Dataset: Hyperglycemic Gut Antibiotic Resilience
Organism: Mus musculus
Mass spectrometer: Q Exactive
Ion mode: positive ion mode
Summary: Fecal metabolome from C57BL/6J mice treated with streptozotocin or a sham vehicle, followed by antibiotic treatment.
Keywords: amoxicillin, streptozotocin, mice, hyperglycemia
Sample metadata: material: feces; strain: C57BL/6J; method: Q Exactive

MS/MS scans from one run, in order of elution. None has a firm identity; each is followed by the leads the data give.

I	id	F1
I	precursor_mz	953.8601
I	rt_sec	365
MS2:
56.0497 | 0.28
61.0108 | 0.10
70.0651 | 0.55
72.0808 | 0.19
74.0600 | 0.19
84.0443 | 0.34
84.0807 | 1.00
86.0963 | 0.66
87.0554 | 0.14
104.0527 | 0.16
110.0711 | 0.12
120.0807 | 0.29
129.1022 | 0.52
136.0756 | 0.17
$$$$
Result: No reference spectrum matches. Formula: undetermined. Low-mass fragments fit 136.0756 C8H10NO+, 129.1022 C6H13N2O+, 120.0807 C8H10N+, 110.0711 C5H8N3+, 87.0554 C3H7N2O+, 86.0963 C5H12N+, 84.0807 C5H10N+, 84.0443 C4H6NO+, 74.0600 C3H8NO+, 72.0808 C4H10N+, 70.0651 C4H8N+, 56.0497 C3H6N+. Possible markers: 136.0756 (tyrosine immonium), 120.0807 (phenylalanine immonium), 86.0963 (leucine or isoleucine immonium).

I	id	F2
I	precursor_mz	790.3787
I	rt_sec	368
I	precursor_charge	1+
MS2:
69.0336 | 0.11 C4H5O+
83.0491 | 0.03
93.0699 | 0.14 C7H9+
105.0699 | 1.00 C8H9+
121.0648 | 0.33 C8H9O+
129.0547 | 0.04
147.0655 | 0.04 C6H11O4+
267.1227 | 0.06 C14H19O5+
387.1795 | 0.22 C22H27O6+
$$$$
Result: Best ion formula, uncertain: C44H56NO12+. This ion alone may not settle the call.

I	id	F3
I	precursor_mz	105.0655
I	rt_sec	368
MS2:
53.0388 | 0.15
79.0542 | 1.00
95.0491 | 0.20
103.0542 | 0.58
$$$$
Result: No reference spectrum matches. Formula: undetermined.

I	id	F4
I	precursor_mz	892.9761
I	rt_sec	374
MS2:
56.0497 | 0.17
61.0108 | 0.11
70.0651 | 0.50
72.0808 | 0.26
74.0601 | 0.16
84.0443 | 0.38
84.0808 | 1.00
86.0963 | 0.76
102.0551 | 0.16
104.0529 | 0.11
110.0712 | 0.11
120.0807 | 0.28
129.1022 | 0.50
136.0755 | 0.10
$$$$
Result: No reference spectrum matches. Formula: undetermined. Low-mass fragments fit 136.0755 C8H10NO+, 129.1022 C6H13N2O+, 120.0807 C8H10N+, 110.0712 C5H8N3+, 102.0551 C4H8NO2+, 86.0963 C5H12N+, 84.0808 C5H10N+, 84.0443 C4H6NO+, 74.0601 C3H8NO+, 72.0808 C4H10N+, 70.0651 C4H8N+, 56.0497 C3H6N+. Possible markers: 120.0807 (phenylalanine immonium), 86.0963 (leucine or isoleucine immonium), 84.0808 (lysine or pipecolate immonium).

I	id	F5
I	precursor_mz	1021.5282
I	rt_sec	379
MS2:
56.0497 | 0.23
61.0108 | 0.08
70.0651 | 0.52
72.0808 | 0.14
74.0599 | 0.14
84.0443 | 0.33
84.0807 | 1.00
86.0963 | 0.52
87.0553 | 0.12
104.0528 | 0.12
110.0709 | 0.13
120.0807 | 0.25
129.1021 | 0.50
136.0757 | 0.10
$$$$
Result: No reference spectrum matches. Formula: undetermined. Low-mass fragments fit 136.0757 C8H10NO+, 129.1021 C6H13N2O+, 120.0807 C8H10N+, 110.0709 C5H8N3+, 87.0553 C3H7N2O+, 86.0963 C5H12N+, 84.0807 C5H10N+, 84.0443 C4H6NO+, 74.0599 C3H8NO+, 72.0808 C4H10N+, 70.0651 C4H8N+, 56.0497 C3H6N+. Possible markers: 120.0807 (phenylalanine immonium), 86.0963 (leucine or isoleucine immonium), 84.0807 (lysine or pipecolate immonium).

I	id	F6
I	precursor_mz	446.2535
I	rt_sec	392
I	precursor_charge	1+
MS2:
69.0335 | 0.08 C4H5O+
83.0490 | 0.04 C5H7O+
85.0285 | 0.04
91.0541 | 0.04
107.0855 | 0.17 C8H11+
119.0856 | 1.00 C9H11+
135.0804 | 0.29 C9H11O+
281.1380 | 0.04
415.2124 | 0.07 C24H31O6+ (loss of CH5N)
$$$$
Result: Likely formula C25H32O6 ([M+NH4]+, ion C25H36NO6+).
Candidates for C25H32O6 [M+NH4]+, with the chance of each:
  Cc1ccc(C2OC(C(O)CO)C3OC(c4ccc(C)c(C)c4)OC(C)C3O2)cc1C, p=13%
  Cc1ccc(C2OC3COC(c4ccc(C(C)C)cc4)OC3C(C(O)CO)O2)cc1C, p=9%
  Cc1ccc(C2OCC3OC(c4ccc(C(C)C)cc4)OC(C(O)CO)C3O2)cc1C, p=5%
  none of these, p=73%

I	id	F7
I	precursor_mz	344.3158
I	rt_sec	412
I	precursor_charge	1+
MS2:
57.0701 | 0.10 C4H9+
70.0652 | 0.31 C4H8N+
71.0855 | 0.05 C5H11+
85.1014 | 0.03
88.0756 | 1.00 C4H10NO+
106.0862 | 0.25 C4H12NO2+
283.2629 | 0.39 C18H35O2+ (loss of C2H7NO)
344.3151 | 0.43 C20H42NO3+ (precursor)
$$$$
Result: [M+H]+ of C20H41NO3; a weak lead is N,N-bis(2-hydroxyethyl)hexadecanamide, CCCCCCCCCCCCCCCC(=O)N(CCO)CCO or something close to it. Class: Fatty Acyls.
Candidates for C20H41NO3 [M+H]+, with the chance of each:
  N,N-bis(2-hydroxyethyl)hexadecanamide, CCCCCCCCCCCCCCCC(=O)N(CCO)CCO, p=65%
  2-(2-hydroxyethylamino)ethyl hexadecanoate, CCCCCCCCCCCCCCCC(=O)OCCNCCO (in silico), p=4%
  none of these, p=31%

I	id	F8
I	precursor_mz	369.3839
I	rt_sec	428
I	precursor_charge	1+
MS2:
57.0701 | 0.21 C4H9+
57.9924 | 0.03
58.0654 | 0.05 C3H8N+
71.0855 | 0.09 C5H11+
81.0700 | 0.04 C6H9+
83.0854 | 0.05 C6H11+
85.1012 | 0.06 C6H13+
95.0855 | 0.05 C7H11+
108.1419 | 0.03
223.8329 | 0.04
225.1317 | 0.04
324.3259 | 0.98 C21H42NO+ (loss of C2H7N)
369.3837 | 1.00 C23H49N2O+ (precursor)
$$$$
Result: Likely Stearamidopropyl dimethylamine, CCCCCCCCCCCCCCCCCC(=O)NCCCN(C)C or a close isomer (C23H48N2O, [M+H]+). Class: Fatty Acyls.
Candidates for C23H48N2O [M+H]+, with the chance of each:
  Stearamidopropyl dimethylamine, CCCCCCCCCCCCCCCCCC(=O)NCCCN(C)C, p=71%
  N-[3-(dimethylamino)propyl]-16-methylheptadecanamide, CC(C)CCCCCCCCCCCCCCC(=O)NCCCN(C)C, p=10%
  none of these, p=19%

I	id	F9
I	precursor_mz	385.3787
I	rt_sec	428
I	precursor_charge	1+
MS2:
57.0700 | 0.13 C4H9+
71.0854 | 0.07 C5H11+
85.1015 | 0.03
324.3255 | 1.00 C21H42NO+ (loss of C2H7NO)
378.9558 | 0.04
385.3795 | 0.21 C23H49N2O2+ (precursor)
$$$$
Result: Likely formula C23H48N2O2 ([M+H]+, ion C23H49N2O2+).
Candidates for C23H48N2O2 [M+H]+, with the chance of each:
  N,N-dimethyl-3-(octadecanoylamino)propan-1-amine oxide, CCCCCCCCCCCCCCCCCC(=O)NCCC[N+](C)(C)[O-], p=20%
  none of these, p=80%

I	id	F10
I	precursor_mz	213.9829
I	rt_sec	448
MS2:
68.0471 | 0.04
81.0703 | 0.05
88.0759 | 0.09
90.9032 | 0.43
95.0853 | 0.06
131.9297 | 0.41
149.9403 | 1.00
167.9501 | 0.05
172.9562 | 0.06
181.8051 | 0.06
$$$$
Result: Likely inorganic or metal-containing ion.

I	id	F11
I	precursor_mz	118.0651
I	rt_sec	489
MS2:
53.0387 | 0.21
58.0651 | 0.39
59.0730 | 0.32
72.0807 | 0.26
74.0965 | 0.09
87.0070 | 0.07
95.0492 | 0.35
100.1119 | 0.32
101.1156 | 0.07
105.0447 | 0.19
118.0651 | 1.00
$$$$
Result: Ion formula C8H8N+; adduct and structure open.

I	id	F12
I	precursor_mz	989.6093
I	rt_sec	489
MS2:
57.0701 | 0.13 C4H9+
69.0335 | 0.08 C4H5O+
85.0647 | 0.12 C5H9O+
91.0541 | 0.29 C7H7+
92.0575 | 0.09
127.0751 | 0.08 C7H11O2+
133.1011 | 1.00 C10H13+
134.1044 | 0.51
149.0959 | 0.27 C10H13O+
150.0996 | 0.14
171.1018 | 0.11 C9H15O3+
189.1120 | 0.17 C9H17O4+
190.1157 | 0.09
487.2951 | 0.10
$$$$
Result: [2M+H]+ of C24H47O8P; a weak lead is CCCCCCCCC=CCCCCCCCC(=O)OCCCOP(=O)(O)OCC(O)CO or something close to it. Class: Glycerophospholipids. This ion alone may not settle the call.

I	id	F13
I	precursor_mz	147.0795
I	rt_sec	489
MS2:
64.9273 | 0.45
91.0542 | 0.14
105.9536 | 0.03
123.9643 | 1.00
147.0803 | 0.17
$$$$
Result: Likely inorganic or metal-containing ion.

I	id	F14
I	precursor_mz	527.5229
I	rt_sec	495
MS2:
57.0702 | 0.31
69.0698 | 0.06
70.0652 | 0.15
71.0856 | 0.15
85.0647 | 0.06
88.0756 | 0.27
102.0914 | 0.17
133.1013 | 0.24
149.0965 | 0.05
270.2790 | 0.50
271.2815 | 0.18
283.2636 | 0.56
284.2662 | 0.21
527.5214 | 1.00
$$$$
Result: Ion formula C33H68NO3+; adduct and structure open. What was isolated is the M+1 isotope of that ion.

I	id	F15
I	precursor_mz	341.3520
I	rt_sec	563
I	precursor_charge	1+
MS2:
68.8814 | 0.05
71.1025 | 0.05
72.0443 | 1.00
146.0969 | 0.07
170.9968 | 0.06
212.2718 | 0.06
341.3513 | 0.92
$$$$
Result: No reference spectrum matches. Formula candidates: C21H45N2O+, score 0.54. Top candidate: [M+H]+ of C21H44N2O. Low-mass fragments fit 72.0443 C3H6NO+.
